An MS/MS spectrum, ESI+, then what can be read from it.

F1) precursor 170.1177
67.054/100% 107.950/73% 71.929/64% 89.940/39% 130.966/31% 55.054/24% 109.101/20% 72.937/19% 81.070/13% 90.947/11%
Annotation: The ion is C9H16NO2+. Some main peaks are unassigned, so the spectrum may be mixed. Observed at 4.4 min.

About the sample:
Organism: Piper nigrum
Run details: method: Orbitrap ID-X, LC-MS/MS
Data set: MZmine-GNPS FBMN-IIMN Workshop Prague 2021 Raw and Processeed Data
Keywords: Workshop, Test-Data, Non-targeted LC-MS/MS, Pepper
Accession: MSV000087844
